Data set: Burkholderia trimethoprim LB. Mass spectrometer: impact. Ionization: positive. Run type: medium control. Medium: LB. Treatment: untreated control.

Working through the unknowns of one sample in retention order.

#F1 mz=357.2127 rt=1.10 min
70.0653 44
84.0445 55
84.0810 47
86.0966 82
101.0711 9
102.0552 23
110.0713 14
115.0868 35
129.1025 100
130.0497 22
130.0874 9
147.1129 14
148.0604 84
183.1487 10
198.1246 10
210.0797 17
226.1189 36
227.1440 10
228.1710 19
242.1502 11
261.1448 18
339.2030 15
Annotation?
C16H29N4O5+; most likely C16H28N4O5 as [M+H]+. No structure assigned.
Fragment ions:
- 339.2030 C16H27N4O4+ (H2O lost)
- 261.1448 C11H21N2O5+ (C5H8N2 lost)
- 242.1502 C11H20N3O3+
- 228.1710 C11H22N3O2+
- 226.1189 C10H16N3O3+
- 210.0797 C13H10N2O+•
- 198.1246 C9H16N3O2+
- 148.0604 C5H10NO4+
- 147.1129 C6H15N2O2+
- 130.0874 C6H12NO2+
- 130.0497 C5H8NO3+
- 129.1025 C6H13N2O+
- 115.0868 C5H11N2O+
- 110.0713 C5H8N3+
- 102.0552 C4H8NO2+
- 101.0711 C4H9N2O+
- 86.0966 C5H12N+
- 84.0810 C5H10N+
- 84.0445 C4H6NO+
- 70.0653 C4H8N+

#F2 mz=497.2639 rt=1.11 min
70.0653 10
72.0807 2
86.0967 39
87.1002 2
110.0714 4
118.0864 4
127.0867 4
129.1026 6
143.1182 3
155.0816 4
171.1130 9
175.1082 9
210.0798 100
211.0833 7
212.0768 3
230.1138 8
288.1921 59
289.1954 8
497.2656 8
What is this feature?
Formula candidates: C28H37N2O6+ (score 0.35, explains 91%). Low-mass fragments fit 129.1026 C6H13N2O+, 86.0967 C5H12N+, 70.0653 C4H8N+.

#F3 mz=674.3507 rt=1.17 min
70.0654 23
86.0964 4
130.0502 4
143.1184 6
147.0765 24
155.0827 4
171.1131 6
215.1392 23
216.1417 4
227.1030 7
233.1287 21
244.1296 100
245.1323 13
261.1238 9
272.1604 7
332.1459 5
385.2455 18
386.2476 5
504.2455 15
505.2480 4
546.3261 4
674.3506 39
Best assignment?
Tentatively CC(N)C(=O)NC(C(=O)N1CCCC1C(=O)NC(Cc1ccc(O)cc1)C(=O)N1CCCC1C(=O)NC(CCC(N)=O)C(=O)O)C(C)C or a related isomer (C32H47N7O9, [M+H]+). Class: Carboxylic acids and derivatives.
Chance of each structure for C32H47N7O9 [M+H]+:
- CC(N)C(=O)NC(C(=O)N1CCCC1C(=O)NC(Cc1ccc(O)cc1)C(=O)N1CCCC1C(=O)NC(CCC(N)=O)C(=O)O)C(C)C, p=0.53
- other, p=0.47
Fragment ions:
- 674.3506 precursor
- 504.2455 C24H34N5O7+
- 272.1604 C12H22N3O4+
- 261.1238 C14H17N2O3+
- 233.1287 C13H17N2O2+
- 215.1392 C10H19N2O3+
- 171.1131 C8H15N2O2+
- 147.0765 C5H11N2O3+
- 143.1184 C7H15N2O+
- 70.0654 C4H8N+

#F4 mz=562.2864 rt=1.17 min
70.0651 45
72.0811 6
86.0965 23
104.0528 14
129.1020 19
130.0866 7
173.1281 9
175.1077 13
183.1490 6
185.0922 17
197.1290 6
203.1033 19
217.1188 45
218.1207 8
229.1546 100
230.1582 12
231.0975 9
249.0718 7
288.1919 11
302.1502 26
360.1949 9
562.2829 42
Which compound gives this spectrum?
C24H44N5O8S+; most likely C24H43N5O8S as [M+H]+. No structure assigned. This scan alone may not settle the call.
Fragment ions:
- 360.1949 C16H30N3O4S+
- 288.1919 C13H26N3O4+
- 249.0718 C8H13N2O7+
- 231.0975 C9H15N2O5+
- 229.1546 C11H21N2O3+
- 217.1188 C9H17N2O4+
- 203.1033 C8H15N2O4+
- 197.1290 C10H17N2O2+
- 185.0922 C8H13N2O3+
- 175.1077 C7H15N2O3+
- 173.1281 C8H17N2O2+
- 130.0866 C6H12NO2+
- 129.1020 C6H13N2O+
- 104.0528 C4H10NS+
- 86.0965 C5H12N+
- 72.0811 C4H10N+
- 70.0651 C4H8N+

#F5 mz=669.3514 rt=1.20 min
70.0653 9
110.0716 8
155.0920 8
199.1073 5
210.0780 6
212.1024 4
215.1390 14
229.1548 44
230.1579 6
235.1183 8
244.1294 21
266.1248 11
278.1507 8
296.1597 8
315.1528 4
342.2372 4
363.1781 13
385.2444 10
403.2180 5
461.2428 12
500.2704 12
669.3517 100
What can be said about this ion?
Low-mass fragments fit 155.0920 C6H11N4O+, 70.0653 C4H8N+.

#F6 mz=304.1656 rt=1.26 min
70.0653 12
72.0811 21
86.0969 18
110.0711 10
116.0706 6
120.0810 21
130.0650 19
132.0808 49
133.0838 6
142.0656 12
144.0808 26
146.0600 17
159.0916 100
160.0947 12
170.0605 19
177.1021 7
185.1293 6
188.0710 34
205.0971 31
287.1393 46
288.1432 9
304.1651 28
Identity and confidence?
Tentatively tryptophylvaline, CC(C)C(NC(=O)C(N)Cc1c[nH]c2ccccc12)C(=O)O or a related isomer (C16H21N3O3, [M+H]+). Class: Carboxylic acids and derivatives.
Chance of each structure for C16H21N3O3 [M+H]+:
- tryptophylvaline, CC(C)C(NC(=O)C(N)Cc1c[nH]c2ccccc12)C(=O)O, p=0.56
- Val-trp, CC(C)C(N)C(=O)NC(Cc1c[nH]c2ccccc12)C(=O)O, p=0.11
- other, p=0.33
Fragment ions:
- 304.1651 precursor
- 287.1393 C16H19N2O3+ (NH3 lost)
- 205.0971 C11H13N2O2+ (C5H9NO lost)
- 188.0710 C11H10NO2+
- 185.1293 C9H17N2O2+
- 177.1021 C10H13N2O+
- 170.0605 C11H8NO+
- 159.0916 C10H11N2+
- 146.0600 C9H8NO+
- 144.0808 C10H10N+
- 142.0656 C10H8N+
- 132.0808 C9H10N+
- 130.0650 C9H8N+
- 116.0706 C5H10NO2+
- 110.0711 C5H8N3+
- 86.0969 C5H12N+
- 72.0811 C4H10N+
- 70.0653 C4H8N+

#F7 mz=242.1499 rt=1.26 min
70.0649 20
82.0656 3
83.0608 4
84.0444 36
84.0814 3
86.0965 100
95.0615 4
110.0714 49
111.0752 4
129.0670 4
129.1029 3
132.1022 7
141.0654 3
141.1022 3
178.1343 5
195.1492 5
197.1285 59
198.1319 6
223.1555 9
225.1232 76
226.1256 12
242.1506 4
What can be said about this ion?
Tentatively CC(C)CC1NC(=O)C(CCC(N)=O)NC1=O or a related isomer (C11H19N3O3, [M+H]+). Class: Carboxylic acids and derivatives.
Chance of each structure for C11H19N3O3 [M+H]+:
- CC(C)CC1NC(=O)C(CCC(N)=O)NC1=O, p=0.51
- 3-(5-butan-2-yl-3,6-dioxopiperazin-2-yl)propanamide, CCC(C)C1NC(=O)C(CCC(N)=O)NC1=O (in silico), p=0.04
- other, p=0.45
Fragment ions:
- 242.1506 precursor
- 225.1232 C11H17N2O3+ (NH3 lost)
- 197.1285 C10H17N2O2+ (CH3NO lost)
- 178.1343 C10H16N3+ (CH2O2 + H2O lost)
- 132.1022 C6H14NO2+
- 110.0714 C5H8N3+
- 86.0965 C5H12N+
- 84.0444 C4H6NO+
- 70.0649 C4H8N+

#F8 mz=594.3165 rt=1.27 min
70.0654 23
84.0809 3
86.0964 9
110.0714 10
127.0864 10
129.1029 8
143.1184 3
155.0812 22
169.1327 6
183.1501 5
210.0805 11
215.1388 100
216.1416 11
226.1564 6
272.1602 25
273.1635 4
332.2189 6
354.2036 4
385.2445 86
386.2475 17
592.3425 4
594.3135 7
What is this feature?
Low-mass fragments fit 129.1029 C6H13N2O+, 86.0964 C5H12N+, 70.0654 C4H8N+.
